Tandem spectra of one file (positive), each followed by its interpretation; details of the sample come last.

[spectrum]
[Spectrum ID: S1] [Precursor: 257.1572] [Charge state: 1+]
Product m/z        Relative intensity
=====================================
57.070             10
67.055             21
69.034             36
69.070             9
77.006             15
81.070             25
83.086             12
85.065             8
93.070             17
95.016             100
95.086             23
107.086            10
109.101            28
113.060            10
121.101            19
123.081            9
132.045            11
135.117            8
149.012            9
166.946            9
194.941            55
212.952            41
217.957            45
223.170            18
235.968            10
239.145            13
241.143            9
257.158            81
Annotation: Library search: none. No formula scored well. Neutral losses: H2O to 239.145, H2S to 223.170. Small ions: 135.117 C10H15+, 123.081 C8H11O+, 121.101 C9H13+, 109.101 C8H13+, 107.086 C8H11+, 95.086 C7H11+, 93.070 C7H9+, 83.086 C6H11+, 81.070 C6H9+, 69.070 C5H9+, 69.034 C4H5O+, 67.055 C5H7+, 57.070 C4H9+. RT = 211 s

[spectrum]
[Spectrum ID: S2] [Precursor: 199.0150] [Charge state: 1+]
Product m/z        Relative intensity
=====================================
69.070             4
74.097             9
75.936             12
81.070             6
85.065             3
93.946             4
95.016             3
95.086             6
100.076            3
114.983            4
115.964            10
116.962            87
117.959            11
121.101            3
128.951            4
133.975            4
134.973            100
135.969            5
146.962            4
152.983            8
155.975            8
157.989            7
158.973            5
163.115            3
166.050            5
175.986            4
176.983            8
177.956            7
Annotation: Likely inorganic or metal-containing ion. Estimated probability 0.80. RT = 212 s

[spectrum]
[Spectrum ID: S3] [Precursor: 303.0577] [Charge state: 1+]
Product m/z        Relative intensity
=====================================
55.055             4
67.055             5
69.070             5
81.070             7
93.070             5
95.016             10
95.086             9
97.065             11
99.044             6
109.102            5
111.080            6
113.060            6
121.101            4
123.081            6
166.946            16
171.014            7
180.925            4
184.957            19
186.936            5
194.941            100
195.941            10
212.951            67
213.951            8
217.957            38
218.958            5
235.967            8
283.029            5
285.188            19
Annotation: Likely inorganic or metal-containing ion. Estimated probability 0.80. RT = 212 s

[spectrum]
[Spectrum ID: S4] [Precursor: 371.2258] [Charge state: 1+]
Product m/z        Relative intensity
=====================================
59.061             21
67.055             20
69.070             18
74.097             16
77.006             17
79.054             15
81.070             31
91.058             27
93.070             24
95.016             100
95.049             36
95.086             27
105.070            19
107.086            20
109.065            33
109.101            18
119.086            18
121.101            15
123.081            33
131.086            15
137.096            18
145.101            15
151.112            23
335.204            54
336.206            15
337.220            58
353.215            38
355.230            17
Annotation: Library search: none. No formula scored well. Neutral losses: H2O to 353.215, 2 H2O to 335.204. Small ions: 145.101 C11H13+, 131.086 C10H11+, 121.101 C9H13+, 119.086 C9H11+, 109.101 C8H13+, 107.086 C8H11+, 105.070 C8H9+, 95.086 C7H11+, 93.070 C7H9+, 81.070 C6H9+, 79.054 C6H7+, 74.097 C4H12N+, 69.070 C5H9+, 67.055 C5H7+, 59.061 C2H7N2+. RT = 215 s

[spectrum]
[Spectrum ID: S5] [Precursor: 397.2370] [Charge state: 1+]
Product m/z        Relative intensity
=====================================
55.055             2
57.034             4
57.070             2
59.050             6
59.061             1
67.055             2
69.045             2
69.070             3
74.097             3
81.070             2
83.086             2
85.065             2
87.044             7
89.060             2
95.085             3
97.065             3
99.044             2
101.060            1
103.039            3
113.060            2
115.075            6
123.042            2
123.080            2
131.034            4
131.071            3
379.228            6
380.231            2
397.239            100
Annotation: Best ion formula, uncertain: C25H33O4+. Estimated probability 0.63. RT = 216 s.
Annotated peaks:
  55.055 = C4H7+
  57.034 = C3H5O+
  57.070 = C4H9+
  59.050 = C3H7O+
  67.055 = C5H7+
  69.070 = C5H9+
  81.070 = C6H9+
  83.086 = C6H11+
  85.065 = C5H9O+
  87.044 = C4H7O2+
  95.085 = C7H11+
  97.065 = C6H9O+
  99.044 = C5H7O2+
  101.060 = C5H9O2+
  103.039 = C4H7O3+
  113.060 = C6H9O2+
  115.075 = C6H11O2+
  123.080 = C8H11O+
  131.034 = C5H7O4+
  131.071 = C6H11O3+
  379.228 = C25H31O3+ loss of H2O
  397.239 = C25H33O4+ precursor

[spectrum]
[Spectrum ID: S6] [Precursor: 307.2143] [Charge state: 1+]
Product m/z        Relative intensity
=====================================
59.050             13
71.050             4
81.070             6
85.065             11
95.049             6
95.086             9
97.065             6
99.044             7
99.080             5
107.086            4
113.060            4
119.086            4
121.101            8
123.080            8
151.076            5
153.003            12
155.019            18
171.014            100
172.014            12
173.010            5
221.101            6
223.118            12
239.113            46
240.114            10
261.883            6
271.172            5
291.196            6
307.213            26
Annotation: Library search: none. No formula scored well. Small ions: 121.101 C9H13+, 95.086 C7H11+, 81.070 C6H9+, 59.050 C3H7O+. RT = 216 s

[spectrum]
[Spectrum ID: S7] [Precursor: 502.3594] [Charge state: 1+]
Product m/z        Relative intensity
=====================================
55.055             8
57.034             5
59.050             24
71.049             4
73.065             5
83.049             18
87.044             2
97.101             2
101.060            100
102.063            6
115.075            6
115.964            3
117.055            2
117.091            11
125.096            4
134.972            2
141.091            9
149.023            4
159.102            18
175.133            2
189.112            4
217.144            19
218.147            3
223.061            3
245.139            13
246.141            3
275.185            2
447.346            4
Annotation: Best ion formula, uncertain: C23H52NO10+. Estimated probability 0.72. RT = 217 s.
Annotated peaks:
  55.055 = C4H7+
  57.034 = C3H5O+
  59.050 = C3H7O+
  71.049 = C4H7O+
  73.065 = C4H9O+
  83.049 = C5H7O+
  101.060 = C5H9O2+
  115.075 = C6H11O2+
  117.091 = C6H13O2+
  125.096 = C8H13O+
  141.091 = C8H13O2+
  149.023 = C8H5O3+
  159.102 = C8H15O3+
  217.144 = C11H21O4+
  245.139 = C12H21O5+

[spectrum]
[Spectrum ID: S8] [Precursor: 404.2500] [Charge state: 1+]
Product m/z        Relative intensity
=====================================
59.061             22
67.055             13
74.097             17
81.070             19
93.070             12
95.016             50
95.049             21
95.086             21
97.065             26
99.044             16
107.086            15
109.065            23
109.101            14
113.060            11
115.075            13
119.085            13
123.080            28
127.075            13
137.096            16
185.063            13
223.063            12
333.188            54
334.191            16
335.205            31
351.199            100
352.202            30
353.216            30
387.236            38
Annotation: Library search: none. No formula scored well. Small ions: 119.085 C9H11+, 109.101 C8H13+, 107.086 C8H11+, 95.086 C7H11+, 93.070 C7H9+, 81.070 C6H9+, 74.097 C4H12N+, 67.055 C5H7+, 59.061 C2H7N2+. RT = 217 s

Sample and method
Acquired on: Q Exactive
Preparation in this study: Thermo Vanquish UHPLC coupled to Q Exactive, data-dependent acquisition, positive ionisation mode.
This injection: method: Q Exactive, Vanquish, DDA, positive mode
Title: cyclic peptide 94NPD2 - positive mode
